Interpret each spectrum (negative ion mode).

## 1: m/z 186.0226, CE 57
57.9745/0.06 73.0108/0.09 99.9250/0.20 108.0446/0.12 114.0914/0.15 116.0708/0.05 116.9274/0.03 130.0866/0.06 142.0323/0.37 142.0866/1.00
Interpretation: Best ion formula, uncertain: C7H8NO3S-. Some main peaks are unassigned, so the spectrum may be mixed. The spectrum may be mixed. Elutes at 0.6 min.

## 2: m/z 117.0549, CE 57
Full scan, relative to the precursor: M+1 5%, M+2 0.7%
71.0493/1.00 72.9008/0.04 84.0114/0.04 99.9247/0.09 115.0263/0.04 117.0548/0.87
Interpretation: The ion is C5H9O3-. This scan alone may not settle the call. Elutes at 0.6 min.
Peak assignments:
- 71.0493 C4H7O- (loss of CH2O2)
- 117.0548 C5H9O3- (precursor)

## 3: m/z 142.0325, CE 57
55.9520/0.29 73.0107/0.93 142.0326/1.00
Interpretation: Best ion formula, uncertain: C6H8NOS-. This scan alone may not settle the call. Elutes at 0.6 min.
Peak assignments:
- 73.0107 C3H5S- (loss of C3H3NO)
- 142.0326 C6H8NOS- (precursor)

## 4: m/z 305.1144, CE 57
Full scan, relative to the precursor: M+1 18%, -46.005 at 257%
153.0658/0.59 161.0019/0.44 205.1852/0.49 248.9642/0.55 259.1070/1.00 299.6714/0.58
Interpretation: Best ion formula, uncertain: C15H17N2O5-. Elutes at 0.6 min.

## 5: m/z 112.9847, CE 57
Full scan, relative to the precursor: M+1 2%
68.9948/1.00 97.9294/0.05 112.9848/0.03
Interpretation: [M-H]- of C2HF3O2, probably Trifluoroacetic acid, O=C(O)C(F)(F)F. Likely class: Carboxylic acids and derivatives. Elutes at 0.6 min.
Chance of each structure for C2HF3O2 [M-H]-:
- Trifluoroacetic acid, O=C(O)C(F)(F)F 0.82
- something else 0.18
Peak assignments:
- 68.9948 CF3- (loss of CO2)
- 112.9848 C2F3O2- (precursor)

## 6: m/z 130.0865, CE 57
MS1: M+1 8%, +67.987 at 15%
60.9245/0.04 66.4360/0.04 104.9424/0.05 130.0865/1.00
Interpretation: Best ion formula, uncertain: C6H12NO2-. This scan alone may not settle the call. Elutes at 0.6 min.

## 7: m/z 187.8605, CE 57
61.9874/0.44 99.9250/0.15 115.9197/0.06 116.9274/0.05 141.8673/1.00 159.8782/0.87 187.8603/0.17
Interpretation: Likely inorganic or metal-containing ion. Elutes at 0.6 min.

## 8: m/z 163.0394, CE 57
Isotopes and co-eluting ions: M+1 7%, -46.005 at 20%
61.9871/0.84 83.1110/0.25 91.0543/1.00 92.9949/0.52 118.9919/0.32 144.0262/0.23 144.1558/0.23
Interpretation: The ion is C9H7O3-. Elutes at 0.6 min.

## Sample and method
Mass spectrometer: Thermo Q Exactive HF hybrid Orbitrap
Sample metadata: treatment: Tetrahydrozolinehydrochloride; medium: Brain Heart Infusion; material: bacterial growth medium; dose: 20 µM; run type: medium control; chromatography: HILIC; ACQUITY UPLC BEH Amide (150 x 2.1mm,1.7um)
Dataset: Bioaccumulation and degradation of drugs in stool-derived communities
